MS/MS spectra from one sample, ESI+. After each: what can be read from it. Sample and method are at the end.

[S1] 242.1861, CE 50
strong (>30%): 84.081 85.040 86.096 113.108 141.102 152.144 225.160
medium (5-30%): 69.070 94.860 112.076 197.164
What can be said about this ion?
Likely formula C12H23N3O2 ([M+H]+, ion C12H24N3O2+). (p = 0.74). Retention 19.5 min.
Possible structures for C12H23N3O2 [M+H]+ (probability): 3-(4-aminobutyl)-6-(2-methylpropyl)piperazine-2,5-dione, CC(C)CC1NC(=O)C(CCCCN)NC1=O 0.34; 3-(4-aminobutyl)-6-[(2S)-butan-2-yl]piperazine-2,5-dione, CCC(C)C1NC(=O)C(CCCCN)NC1=O (in silico) 0.12; not listed 0.54
Annotated peaks: m/z 69.070 C5H9+ (C7H15N3O2 lost); m/z 84.081 C5H10N+ (C7H14N2O2 lost); m/z 85.040 C3H5N2O+ (C9H19NO lost); m/z 86.096 C5H12N+ (C7H12N2O2 lost); m/z 112.076 C6H10NO+ (C6H14N2O lost); m/z 113.108 C6H13N2+ (C6H11NO2 lost); m/z 141.102 C7H13N2O+ (C5H11NO lost); m/z 152.144 C10H18N+ (C2H6N2O2 lost); m/z 197.164 C11H21N2O+ (CH3NO lost); m/z 225.160 C12H21N2O2+ (NH3 lost)

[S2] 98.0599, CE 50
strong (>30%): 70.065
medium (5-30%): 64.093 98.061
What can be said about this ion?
Composition C5H8NO+; not identified further. A better scan would help confirm this. (p = 0.98). Retention 19.5 min.
Possible structures for C5H9NO2 [M+H-H2O]+ (probability): 4-iminopentanoic acid, CC(=N)CCC(=O)O 0.11; not listed 0.89
Annotated peaks: m/z 70.065 C4H8N+ (CO lost); m/z 98.061 precursor

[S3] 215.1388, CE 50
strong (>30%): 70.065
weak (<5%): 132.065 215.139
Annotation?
[M+H]+ of C10H18N2O3; probably H-Pro-Val-OH, CC(C)C(NC(=O)C1CCCN1)C(=O)O or a near isomer. Likely class: Carboxylic acids and derivatives. (p = 0.78). Retention 19.5 min.
Possible structures for C10H18N2O3 [M+H]+ (probability): H-Pro-Val-OH, CC(C)C(NC(=O)C1CCCN1)C(=O)O 0.78; not listed 0.22
Annotated peaks: m/z 70.065 C4H8N+ (C6H11NO3 lost); m/z 215.139 precursor

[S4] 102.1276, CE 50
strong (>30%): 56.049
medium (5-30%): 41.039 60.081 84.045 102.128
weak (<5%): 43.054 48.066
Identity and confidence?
Likely formula C6H15N ([M+H]+, ion C6H16N+). The spectrum may be mixed. Retention 19.5 min.

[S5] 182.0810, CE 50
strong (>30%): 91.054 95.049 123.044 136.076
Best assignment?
[M+H]+ of C9H11NO3; a weak lead is Tyrosine, NC(Cc1ccc(O)cc1)C(=O)O or something close to it. (p = 0.53). Retention 19.5 min.
Possible structures for C9H11NO3 [M+H]+ (probability): Tyrosine, NC(Cc1ccc(O)cc1)C(=O)O 0.37; 3-Hydroxyphenylalanine, NC(Cc1cccc(O)c1)C(=O)O 0.06; o-Tyrosine, NC(Cc1ccccc1O)C(=O)O 0.06; not listed 0.51
Annotated peaks: m/z 91.054 C7H7+ (C2H5NO3 lost); m/z 95.049 C6H7O+ (C3H5NO2 lost); m/z 123.044 C7H7O2+ (C2H5NO lost); m/z 136.076 C8H10NO+ (CH2O2 lost)

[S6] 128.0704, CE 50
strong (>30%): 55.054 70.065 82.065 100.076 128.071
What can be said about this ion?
Likely formula C6H9NO2 ([M+H]+, ion C6H10NO2+). (p = 0.79). Retention 19.5 min.
Annotated peaks: m/z 55.054 C4H7+ (C2H3NO2 lost); m/z 70.065 C4H8N+ (C2H2O2 lost); m/z 82.065 C5H8N+ (CH2O2 lost); m/z 100.076 C5H10NO+ (CO lost); m/z 128.071 precursor

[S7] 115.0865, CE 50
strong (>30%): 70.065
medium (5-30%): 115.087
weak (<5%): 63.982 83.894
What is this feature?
Likely formula C5H10N2O ([M+H]+, ion C5H11N2O+). Likely class: Carboxylic acids and derivatives. (p = 0.83). Retention 19.5 min.
Possible structures for C5H10N2O [M+H]+ (probability): prolinamide, NC(=O)C1CCCN1 0.30; 3-aminopiperidin-2-one, NC1CCCNC1=O 0.03; not listed 0.67
Annotated peaks: m/z 70.065 C4H8N+ (CH3NO lost); m/z 115.087 precursor

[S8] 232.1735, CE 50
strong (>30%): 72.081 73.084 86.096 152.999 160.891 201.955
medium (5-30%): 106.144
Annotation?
Composition C11H23N2O3+; not identified further. What was isolated is the M+1 isotope of that ion. Retention 19.5 min.

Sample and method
Organism: Escherichia coli
Acquired on: Thermo Orbitrap Exploris 240
Material: culture supernatant
Dose: 4x MIC
Time: 4 h
Strain: clinical isolate
Study: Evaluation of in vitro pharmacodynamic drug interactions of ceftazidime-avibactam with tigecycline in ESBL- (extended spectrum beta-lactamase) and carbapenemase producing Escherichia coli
